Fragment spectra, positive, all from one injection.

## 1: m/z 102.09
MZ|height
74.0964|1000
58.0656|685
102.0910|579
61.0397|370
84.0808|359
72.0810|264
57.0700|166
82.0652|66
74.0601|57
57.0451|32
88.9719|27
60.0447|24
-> Low-mass fragments fit 84.0808 C5H10N+, 74.0964 C4H12N+, 74.0601 C3H8NO+, 72.0810 C4H10N+, 58.0656 C3H8N+, 57.0700 C4H9+. Eluted at 15.9 min.

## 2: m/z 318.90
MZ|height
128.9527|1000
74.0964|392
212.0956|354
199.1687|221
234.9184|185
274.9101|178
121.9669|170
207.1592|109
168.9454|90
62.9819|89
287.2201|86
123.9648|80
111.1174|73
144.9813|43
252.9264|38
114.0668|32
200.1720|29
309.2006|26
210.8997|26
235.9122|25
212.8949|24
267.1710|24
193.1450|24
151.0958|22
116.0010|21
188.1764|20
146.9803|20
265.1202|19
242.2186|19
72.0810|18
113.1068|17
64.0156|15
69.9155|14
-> Low-mass fragments fit 74.0964 C4H12N+. Eluted at 13.4 min.

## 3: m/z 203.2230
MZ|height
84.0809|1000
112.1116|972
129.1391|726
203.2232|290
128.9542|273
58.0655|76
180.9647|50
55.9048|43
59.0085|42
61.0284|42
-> Low-mass fragments fit 129.1391 C7H17N2+, 58.0655 C3H8N+. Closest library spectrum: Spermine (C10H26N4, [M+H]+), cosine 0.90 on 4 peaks; too weak to name it. Eluted at 12.9 min.

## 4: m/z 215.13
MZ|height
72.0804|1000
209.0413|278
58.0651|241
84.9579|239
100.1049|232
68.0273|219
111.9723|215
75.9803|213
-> Low-mass fragments fit 72.0804 C4H10N+, 58.0651 C3H8N+. Eluted at 12.5 min.

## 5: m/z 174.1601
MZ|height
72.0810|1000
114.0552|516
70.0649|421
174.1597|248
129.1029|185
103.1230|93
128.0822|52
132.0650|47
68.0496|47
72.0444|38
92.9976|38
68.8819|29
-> Low-mass fragments fit 103.1230 C5H15N2+, 72.0810 C4H10N+, 70.0649 C4H8N+. Eluted at 12.5 min.

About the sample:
Sample origin: Homo sapiens
Mass spectrometer: Q Exactive
Smoking: ExSmoker
Clinical group: resistant hypertension patients
Extract: chloroform/methanol/water (1:3:1)
Material: urine
Method: pHILIC, Q Exactive, positive mode MS/MS
Dataset: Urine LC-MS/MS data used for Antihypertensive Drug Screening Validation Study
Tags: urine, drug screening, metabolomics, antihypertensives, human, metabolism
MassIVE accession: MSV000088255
